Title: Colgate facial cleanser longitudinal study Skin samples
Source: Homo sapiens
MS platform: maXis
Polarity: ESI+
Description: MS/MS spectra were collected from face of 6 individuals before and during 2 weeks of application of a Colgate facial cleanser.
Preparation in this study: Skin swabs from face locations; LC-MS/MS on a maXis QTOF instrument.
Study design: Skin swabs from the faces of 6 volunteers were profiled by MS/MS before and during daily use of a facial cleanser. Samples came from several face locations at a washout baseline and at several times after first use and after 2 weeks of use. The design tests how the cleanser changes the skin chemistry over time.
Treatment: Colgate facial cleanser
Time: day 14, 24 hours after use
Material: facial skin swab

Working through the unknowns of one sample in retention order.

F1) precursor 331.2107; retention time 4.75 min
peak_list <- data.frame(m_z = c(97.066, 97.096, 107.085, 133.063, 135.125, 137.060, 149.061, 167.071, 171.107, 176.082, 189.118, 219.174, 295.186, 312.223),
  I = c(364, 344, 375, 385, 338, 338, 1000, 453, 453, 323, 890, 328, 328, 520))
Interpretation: Fragments with one fitting formula: 107.085 C8H11+, 97.066 C6H9O+.

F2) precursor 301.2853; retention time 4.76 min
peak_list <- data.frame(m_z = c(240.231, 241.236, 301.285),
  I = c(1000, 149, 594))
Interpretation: C17H37N2O2+; most likely C17H36N2O2 as [M+H]+. No structure assigned. A better scan would help confirm this.
Assigned peaks: 240.231 C15H30NO+ (C2H7NO lost) | 301.285 precursor
Candidates for C17H36N2O2 [M+H]+, with the chance of each: lauramidopropyl dimethylamine oxide, CCCCCCCCCCCC(=O)NCCC[N+](C)(C)[O-] 45% | other 55%

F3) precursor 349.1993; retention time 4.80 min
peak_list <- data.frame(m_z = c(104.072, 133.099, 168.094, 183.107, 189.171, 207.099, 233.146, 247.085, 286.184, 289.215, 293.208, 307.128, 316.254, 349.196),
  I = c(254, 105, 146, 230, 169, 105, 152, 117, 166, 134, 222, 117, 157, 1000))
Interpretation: Best ion formula, uncertain: C18H30NaO5+. Another ion of the same compound would help confirm this.

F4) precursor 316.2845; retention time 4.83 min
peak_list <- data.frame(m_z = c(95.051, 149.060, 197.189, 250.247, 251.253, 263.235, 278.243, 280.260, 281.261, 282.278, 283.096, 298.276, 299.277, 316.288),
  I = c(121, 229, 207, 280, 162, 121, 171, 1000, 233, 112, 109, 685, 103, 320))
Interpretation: C18H38NO3+; most likely C18H37NO3 as [M+H]+. No structure assigned.

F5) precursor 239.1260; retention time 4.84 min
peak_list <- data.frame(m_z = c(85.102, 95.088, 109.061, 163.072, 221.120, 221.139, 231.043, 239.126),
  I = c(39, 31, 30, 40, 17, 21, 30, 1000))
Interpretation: Best ion formula, uncertain: C11H20NaO4+. A better scan would help confirm this.
Assigned peaks: 85.102 C6H13+ | 109.061 C5H10NaO+ | 163.072 C8H12NaO2+ (C3H8O2 lost) | 239.126 precursor

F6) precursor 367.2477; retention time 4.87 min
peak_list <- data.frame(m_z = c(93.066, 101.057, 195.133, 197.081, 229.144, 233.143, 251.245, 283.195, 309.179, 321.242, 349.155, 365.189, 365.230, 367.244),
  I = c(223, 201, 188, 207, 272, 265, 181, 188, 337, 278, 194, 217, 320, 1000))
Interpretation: Best ion formula, uncertain: C21H35O5+. A better scan would help confirm this. Some main peaks are unassigned, so the spectrum may be mixed.

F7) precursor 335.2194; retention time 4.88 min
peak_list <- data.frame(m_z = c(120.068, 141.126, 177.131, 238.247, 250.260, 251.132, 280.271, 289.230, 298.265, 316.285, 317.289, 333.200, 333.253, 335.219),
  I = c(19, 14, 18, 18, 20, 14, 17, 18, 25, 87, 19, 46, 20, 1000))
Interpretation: Best ion formula, uncertain: C20H31O4+. A better scan would help confirm this.

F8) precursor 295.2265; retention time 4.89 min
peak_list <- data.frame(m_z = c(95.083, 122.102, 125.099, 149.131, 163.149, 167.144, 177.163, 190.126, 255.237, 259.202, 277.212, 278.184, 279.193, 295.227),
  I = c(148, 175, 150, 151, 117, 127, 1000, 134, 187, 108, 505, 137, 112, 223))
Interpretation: Composition C18H31O3+; not identified further.

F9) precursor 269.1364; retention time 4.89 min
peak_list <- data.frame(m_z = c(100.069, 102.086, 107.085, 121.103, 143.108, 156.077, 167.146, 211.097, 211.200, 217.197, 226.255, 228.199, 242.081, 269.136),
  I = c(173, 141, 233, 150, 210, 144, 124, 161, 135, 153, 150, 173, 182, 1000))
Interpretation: Neutral losses: C6H10O5 to 107.085. Fragments with one fitting formula: 143.108 C8H15O2+, 107.085 C8H11+.

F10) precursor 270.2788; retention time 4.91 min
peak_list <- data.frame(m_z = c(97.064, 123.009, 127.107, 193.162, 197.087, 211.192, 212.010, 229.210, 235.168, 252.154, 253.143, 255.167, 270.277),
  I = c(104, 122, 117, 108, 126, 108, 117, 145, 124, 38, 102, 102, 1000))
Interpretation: Best ion formula, uncertain: C17H36NO+. A better scan would help confirm this.

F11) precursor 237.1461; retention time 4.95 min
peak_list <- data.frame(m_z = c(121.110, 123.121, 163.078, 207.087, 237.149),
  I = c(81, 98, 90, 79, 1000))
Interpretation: Best ion formula, uncertain: C14H21O3+. A better scan would help confirm this.

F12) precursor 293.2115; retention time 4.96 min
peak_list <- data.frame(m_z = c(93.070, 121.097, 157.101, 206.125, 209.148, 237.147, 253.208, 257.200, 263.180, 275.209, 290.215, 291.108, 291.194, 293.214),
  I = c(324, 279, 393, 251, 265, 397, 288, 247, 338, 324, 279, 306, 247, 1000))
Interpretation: Fragments with one fitting formula: 93.070 C7H9+.

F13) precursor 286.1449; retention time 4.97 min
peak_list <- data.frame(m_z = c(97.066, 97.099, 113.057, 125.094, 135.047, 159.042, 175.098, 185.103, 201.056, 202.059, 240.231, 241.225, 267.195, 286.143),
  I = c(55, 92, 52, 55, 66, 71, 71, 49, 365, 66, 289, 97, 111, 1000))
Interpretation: Composition C17H20NO3+; not identified further. A better scan would help confirm this.

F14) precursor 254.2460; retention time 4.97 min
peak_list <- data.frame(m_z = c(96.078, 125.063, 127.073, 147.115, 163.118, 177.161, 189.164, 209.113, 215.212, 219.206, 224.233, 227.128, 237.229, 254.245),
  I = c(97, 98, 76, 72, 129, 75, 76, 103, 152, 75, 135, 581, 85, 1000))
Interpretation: Composition C16H32NO+; not identified further. A better scan would help confirm this.

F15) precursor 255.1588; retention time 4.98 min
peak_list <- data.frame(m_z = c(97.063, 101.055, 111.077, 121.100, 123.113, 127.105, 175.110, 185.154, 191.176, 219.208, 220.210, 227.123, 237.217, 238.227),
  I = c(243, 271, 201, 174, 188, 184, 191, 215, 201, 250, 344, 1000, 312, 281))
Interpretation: Best ion formula, uncertain: C14H23O4+. A better scan would help confirm this.

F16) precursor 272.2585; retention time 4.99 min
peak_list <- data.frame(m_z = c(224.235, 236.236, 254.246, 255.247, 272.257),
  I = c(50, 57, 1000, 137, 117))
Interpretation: Tentatively the lipid SPB 16:1;O2 (C16H33NO2, [M+H]+).
Assigned peaks: 224.235 C15H30N+ (CH4O2 lost) | 236.236 C16H30N+ (2 H2O lost) | 254.246 C16H32NO+ (H2O lost) | 272.257 precursor

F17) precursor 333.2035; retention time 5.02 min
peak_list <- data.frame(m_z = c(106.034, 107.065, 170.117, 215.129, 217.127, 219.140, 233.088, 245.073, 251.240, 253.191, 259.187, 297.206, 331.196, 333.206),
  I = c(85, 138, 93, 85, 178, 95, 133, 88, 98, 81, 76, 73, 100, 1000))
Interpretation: Best ion formula, uncertain: C18H30NaO4+. Another ion of the same compound would help confirm this.

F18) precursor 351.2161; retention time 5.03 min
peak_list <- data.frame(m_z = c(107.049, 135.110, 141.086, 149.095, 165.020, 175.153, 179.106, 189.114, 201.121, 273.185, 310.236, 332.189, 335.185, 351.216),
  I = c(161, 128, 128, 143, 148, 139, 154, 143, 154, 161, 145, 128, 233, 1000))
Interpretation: C20H31O5+; most likely C20H30O5 as [M+H]+. No structure assigned.

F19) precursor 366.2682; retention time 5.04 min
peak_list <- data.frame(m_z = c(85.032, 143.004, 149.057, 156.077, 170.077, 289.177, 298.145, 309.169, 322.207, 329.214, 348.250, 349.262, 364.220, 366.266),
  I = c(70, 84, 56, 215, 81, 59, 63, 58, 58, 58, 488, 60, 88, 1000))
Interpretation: No confident match or formula.

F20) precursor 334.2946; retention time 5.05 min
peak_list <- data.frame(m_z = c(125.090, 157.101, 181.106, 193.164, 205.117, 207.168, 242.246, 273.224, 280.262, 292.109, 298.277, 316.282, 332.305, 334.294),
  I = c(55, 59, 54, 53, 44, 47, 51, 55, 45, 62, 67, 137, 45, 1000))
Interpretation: Best ion formula, uncertain: C18H40NO4+.

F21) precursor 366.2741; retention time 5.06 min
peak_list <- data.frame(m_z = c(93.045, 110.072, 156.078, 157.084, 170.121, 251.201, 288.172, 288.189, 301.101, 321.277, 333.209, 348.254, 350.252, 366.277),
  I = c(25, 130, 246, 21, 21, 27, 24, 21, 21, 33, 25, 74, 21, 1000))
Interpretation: [M+H]+ of C20H35N3O3; a weak lead is His-C14:0, CCCCCCCCCCCCCC(=O)NC(Cc1ncc[nH]1)C(=O)O or something close to it. Likely class: Carboxylic acids and derivatives.
Assigned peaks: 93.045 C5H5N2+ | 110.072 C5H8N3+ | 251.201 C16H27O2+ | 366.277 precursor
Candidates for C20H35N3O3 [M+H]+, with the chance of each: C14:0 N-Acyl Histidine, CCCCCCCCCCCCCC(=O)NC(Cc1cnc[nH]1)C(=O)O 21% | His-C14:0, CCCCCCCCCCCCCC(=O)NC(Cc1ncc[nH]1)C(=O)O 13% | other 66%

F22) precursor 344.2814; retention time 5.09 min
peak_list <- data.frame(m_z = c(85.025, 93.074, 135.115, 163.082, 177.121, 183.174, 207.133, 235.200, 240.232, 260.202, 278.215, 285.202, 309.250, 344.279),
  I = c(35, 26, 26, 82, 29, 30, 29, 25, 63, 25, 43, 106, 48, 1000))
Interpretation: Best ion formula, uncertain: C19H38NO4+. A better scan would help confirm this.

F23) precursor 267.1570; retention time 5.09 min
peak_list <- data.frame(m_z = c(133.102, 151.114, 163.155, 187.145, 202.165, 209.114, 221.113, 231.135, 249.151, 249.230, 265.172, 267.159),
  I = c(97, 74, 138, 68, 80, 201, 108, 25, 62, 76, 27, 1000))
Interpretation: Best ion formula, uncertain: C15H23O4+. A better scan would help confirm this.

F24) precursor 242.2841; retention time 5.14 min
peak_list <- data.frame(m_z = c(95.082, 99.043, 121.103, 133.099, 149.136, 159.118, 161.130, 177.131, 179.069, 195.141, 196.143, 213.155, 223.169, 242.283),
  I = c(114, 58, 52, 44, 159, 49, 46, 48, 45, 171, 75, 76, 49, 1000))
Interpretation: Best ion formula, uncertain: C16H36N+. A better scan would help confirm this.

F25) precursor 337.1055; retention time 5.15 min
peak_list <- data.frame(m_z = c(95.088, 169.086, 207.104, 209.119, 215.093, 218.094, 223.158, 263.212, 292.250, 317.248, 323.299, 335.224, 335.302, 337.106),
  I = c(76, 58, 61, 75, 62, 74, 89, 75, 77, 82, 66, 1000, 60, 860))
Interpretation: Best ion formula, uncertain: C18H18NaO5+. Another ion of the same compound would help confirm this.

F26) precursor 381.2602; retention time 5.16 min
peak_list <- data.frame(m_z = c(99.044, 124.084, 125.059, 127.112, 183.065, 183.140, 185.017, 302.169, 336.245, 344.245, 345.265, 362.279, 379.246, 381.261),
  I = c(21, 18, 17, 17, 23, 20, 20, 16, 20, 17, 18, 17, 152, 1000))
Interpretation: Best ion formula, uncertain: C22H37O5+. A better scan would help confirm this.

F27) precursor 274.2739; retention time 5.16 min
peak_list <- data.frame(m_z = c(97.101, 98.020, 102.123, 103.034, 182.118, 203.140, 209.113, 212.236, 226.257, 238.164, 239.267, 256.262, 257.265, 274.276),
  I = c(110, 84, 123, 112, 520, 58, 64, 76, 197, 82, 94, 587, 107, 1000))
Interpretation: Best ion formula, uncertain: C16H36NO2+.

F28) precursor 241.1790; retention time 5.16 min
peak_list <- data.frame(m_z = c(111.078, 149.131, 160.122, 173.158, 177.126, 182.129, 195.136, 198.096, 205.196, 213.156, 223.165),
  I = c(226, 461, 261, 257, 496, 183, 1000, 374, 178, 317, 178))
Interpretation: Best ion formula, uncertain: C14H25O3+.
Assigned peaks: 149.131 C11H17+ (C3H8O3 lost) | 177.126 C12H17O+ (C2H8O2 lost) | 195.136 C12H19O2+ (C2H6O lost)
Candidates for C14H24O3 [M+H]+, with the chance of each: CCOCC1CC(=O)C(CC(C)CC)=C(O)C1 11% | ethyl 6-tert-butyl-1-oxaspiro[2.5]octane-2-carboxylate, CCOC(=O)C1OC12CCC(C(C)(C)C)CC2 6% | CCOC1CCC2(O)C(C)C3CCC(O3)C12C 5% | other 78%

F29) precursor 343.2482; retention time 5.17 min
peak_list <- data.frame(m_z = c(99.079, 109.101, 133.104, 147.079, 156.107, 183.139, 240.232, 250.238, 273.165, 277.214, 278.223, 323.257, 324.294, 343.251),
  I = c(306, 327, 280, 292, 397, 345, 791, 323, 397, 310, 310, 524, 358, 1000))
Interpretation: Fragments with one fitting formula: 109.101 C8H13+.
